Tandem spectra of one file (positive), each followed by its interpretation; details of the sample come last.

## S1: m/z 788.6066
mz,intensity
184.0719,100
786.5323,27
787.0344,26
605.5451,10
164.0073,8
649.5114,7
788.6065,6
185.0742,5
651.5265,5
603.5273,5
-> Tentative composition C44H85NO8P+. The selected precursor is its M+2 isotope peak. Retention 9.6 min.

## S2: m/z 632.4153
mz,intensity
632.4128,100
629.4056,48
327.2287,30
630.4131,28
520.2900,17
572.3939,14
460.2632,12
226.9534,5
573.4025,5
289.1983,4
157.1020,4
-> Tentative composition C34H59NNaO8+. A better scan would help confirm this. Retention 8.4 min.

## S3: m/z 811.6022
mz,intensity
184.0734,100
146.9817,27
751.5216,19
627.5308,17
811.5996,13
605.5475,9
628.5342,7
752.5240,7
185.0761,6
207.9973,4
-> A weak lead: PC 38:4, C46H84NO8P, [M+H]+. The selected precursor is its M+1 isotope peak. Retention 9.0 min.

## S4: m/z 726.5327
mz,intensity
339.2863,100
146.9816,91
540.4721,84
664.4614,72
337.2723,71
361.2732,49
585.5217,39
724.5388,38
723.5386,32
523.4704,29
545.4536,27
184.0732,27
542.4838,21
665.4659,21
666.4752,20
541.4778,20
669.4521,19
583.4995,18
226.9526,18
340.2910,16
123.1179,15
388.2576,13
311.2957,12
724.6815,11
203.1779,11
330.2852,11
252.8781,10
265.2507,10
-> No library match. No confident formula. Fragments with one fitting formula: 123.1179 C9H15+. Retention 9.3 min.

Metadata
Organism or sample type: Mus musculus
MS platform: impact
Preparation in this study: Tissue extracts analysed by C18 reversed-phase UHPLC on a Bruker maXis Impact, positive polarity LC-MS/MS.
This injection: material: vagina; treatment: Trichomonas colonization; method: C18 RP-UHPLC positive maXis Impact
